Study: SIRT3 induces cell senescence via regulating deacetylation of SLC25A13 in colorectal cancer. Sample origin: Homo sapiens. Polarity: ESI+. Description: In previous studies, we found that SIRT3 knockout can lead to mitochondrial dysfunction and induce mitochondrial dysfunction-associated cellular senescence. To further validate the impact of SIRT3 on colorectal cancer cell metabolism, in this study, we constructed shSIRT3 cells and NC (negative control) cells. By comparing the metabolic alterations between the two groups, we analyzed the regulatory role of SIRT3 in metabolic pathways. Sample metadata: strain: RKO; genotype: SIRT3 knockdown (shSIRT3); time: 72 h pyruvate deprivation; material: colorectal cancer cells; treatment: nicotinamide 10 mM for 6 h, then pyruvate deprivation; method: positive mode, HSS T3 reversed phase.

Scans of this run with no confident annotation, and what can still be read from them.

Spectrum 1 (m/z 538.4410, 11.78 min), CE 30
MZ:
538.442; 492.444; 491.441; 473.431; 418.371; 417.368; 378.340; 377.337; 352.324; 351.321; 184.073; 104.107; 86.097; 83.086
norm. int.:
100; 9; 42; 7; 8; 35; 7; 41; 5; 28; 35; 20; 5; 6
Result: Small ions: 104.107 C5H14NO+, 86.097 C5H12N+, 83.086 C6H11+. Commonly read as 104.107 (choline), though other structures fit.

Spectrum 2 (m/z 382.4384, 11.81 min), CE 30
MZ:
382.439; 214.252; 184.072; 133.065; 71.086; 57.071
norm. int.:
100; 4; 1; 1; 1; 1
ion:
C26H56N+ precursor; C14H32N+ (C12H24 lost); -; -; C5H11+; C4H9+
Result: C26H56N+; most likely C26H56N as [M]+. No structure assigned. Likely class: Organonitrogen compounds.
Chance of each structure for C26H56N [M]+: Didodecyl-dimethylammonium, CCCCCCCCCCCC[N+](C)(C)CCCCCCCCCCCC (0.30); something else (0.70)

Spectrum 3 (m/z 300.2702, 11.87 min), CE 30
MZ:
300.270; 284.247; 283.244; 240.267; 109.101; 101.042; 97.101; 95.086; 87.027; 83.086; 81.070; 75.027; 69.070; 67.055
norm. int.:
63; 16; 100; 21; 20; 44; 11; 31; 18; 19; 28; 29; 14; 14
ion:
C18H38NS+ precursor; -; -; C16H34N+ (C2H4S lost); C8H13+ (C10H25NS lost); C5H9S+ (C13H29N lost); C7H13+; C7H11+; C4H7S+; C6H11+; C6H9+; C3H7S+; C5H9+; C5H7+
Result: C18H38NS+; most likely C18H37NS as [M+H]+. No structure assigned.

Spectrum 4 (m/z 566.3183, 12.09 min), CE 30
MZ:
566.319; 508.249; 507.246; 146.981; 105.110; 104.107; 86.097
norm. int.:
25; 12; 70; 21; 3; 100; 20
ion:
C28H50NNaO7P+ precursor; -; C25H41NaO7P+ (C3H9N lost); C2H5NaO4P+; -; C5H14NO+; C5H12N+
Result: Tentatively the lipid LPC 20:4 (C28H50NO7P, [M+Na]+).

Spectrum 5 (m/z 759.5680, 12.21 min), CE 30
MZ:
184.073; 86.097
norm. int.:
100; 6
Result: Tentatively the lipid PC 34:2 (C42H80NO8P, [M+H]+). The selected precursor is its M+1 isotope peak.

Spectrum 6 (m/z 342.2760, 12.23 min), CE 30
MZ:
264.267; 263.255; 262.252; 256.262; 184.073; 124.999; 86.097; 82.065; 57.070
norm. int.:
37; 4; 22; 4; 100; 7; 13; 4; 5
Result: Likely multiply charged ion. Another ion of the same compound would help confirm this.

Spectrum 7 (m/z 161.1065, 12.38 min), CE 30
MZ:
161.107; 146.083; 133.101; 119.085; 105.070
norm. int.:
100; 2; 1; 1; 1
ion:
C10H13N2+ precursor; C9H10N2+•; -; C9H11+ (CH2N2 lost); C8H9+ (C2H4N2 lost)
Result: Ion formula C10H13N2+; adduct and structure open.
Chance of each structure: glycinexylidide, Cc1cccc(C)c1NC(=O)CN as [M+H-H2O]+ (0.30); 3-methyl-6-propan-2-ylpyrrolo[3,4-c]pyrrole, CC1=C2C=NC(C(C)C)=C2C=N1 as [M+H]+ (0.03); something else (0.67)

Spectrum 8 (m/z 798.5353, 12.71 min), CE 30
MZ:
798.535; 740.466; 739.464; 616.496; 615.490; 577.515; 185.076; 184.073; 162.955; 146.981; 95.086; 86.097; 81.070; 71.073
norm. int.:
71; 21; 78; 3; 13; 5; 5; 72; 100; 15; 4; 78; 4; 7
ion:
C42H82KNO8P+ precursor; -; C39H73KO8P+ (C3H9N lost); -; -; -; -; -; C2H5KO4P+; -; -; C5H12N+; -; -
Result: C42H82KNO8P+; most likely C42H82NO8P as [M+K]+. No structure assigned. Likely class: Glycerophospholipids.

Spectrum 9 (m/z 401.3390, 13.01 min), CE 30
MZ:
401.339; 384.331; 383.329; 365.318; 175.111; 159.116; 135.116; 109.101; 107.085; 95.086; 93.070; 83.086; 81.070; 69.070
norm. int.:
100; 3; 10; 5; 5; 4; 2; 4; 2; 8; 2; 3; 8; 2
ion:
C27H45O2+ precursor; -; -; -; C12H15O+; C12H15+; C10H15+; C8H13+; C8H11+; C7H11+; C7H9+; C6H11+; C6H9+; C5H9+
Result: Ion formula C27H45O2+; adduct and structure open. Likely class: Steroids and steroid derivatives.

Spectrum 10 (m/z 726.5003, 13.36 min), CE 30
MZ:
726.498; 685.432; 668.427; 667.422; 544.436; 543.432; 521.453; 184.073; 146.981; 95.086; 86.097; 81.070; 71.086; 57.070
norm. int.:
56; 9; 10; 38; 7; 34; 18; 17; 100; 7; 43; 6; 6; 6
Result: Small ions: 95.086 C7H11+, 86.097 C5H12N+, 81.070 C6H9+, 71.086 C5H11+.

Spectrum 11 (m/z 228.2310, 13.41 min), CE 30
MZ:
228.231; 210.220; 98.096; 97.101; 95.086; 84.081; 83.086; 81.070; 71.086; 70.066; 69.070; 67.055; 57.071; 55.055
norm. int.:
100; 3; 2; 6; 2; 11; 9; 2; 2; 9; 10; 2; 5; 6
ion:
C14H30NO+ precursor; C14H28N+ (H2O lost); C6H12N+ (C8H18O lost); C7H13+ (C7H17NO lost); C7H11+ (C7H19NO lost); C5H10N+ (C9H20O lost); C6H11+ (C8H19NO lost); C6H9+ (C8H21NO lost); C5H11+ (C9H19NO lost); C4H8N+ (C10H22O lost); C5H9+ (C9H21NO lost); C5H7+ (C9H23NO lost); C4H9+ (C10H21NO lost); C4H7+ (C10H23NO lost)
Result: C14H30NO+; most likely C14H29NO as [M+H]+. No structure assigned.

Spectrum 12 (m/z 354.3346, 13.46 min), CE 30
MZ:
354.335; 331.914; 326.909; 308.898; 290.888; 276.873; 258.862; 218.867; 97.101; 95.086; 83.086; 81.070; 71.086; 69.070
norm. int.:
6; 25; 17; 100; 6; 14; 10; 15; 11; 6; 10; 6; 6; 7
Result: Ion formula C22H44NO2+; adduct and structure open. This scan alone may not settle the call. Some main peaks are unassigned, so the spectrum may be mixed.

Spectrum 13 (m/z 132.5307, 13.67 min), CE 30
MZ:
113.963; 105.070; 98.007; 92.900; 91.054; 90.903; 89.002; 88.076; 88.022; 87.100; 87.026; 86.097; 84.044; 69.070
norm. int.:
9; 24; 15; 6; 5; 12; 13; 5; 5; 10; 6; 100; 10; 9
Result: No annotation. The spectrum may be mixed.

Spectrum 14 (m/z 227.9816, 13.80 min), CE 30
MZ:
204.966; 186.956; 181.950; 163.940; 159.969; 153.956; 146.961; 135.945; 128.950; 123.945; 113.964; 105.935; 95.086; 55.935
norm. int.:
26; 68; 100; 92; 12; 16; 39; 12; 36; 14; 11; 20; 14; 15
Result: Likely inorganic or metal-containing ion.

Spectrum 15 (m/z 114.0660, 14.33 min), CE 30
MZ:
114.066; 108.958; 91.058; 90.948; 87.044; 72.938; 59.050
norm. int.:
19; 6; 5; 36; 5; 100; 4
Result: Tentative composition C4H8N3O+. The call may need more than this one scan. Some main peaks are unassigned, so the spectrum may be mixed. The spectrum may be mixed.

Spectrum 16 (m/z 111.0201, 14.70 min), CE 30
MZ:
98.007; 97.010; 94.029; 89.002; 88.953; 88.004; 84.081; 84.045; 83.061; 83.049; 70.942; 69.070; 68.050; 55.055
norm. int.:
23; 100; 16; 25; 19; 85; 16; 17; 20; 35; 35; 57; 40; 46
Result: No confident match or formula. The spectrum may be mixed.

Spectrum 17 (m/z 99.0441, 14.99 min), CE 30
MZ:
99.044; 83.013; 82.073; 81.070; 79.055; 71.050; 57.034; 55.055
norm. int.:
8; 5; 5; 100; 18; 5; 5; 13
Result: C5H7O2+; most likely C5H6O2 as [M+H]+. No structure assigned. Some main peaks are unassigned, so the spectrum may be mixed. The spectrum may be mixed.

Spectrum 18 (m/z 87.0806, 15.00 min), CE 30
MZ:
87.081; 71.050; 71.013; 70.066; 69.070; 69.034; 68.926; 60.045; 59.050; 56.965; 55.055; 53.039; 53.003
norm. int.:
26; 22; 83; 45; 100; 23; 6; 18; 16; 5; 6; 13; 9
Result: Precursor loses H2O to 69.070, C2H4 to 59.050. Small ions: 71.050 C4H7O+, 69.070 C5H9+.
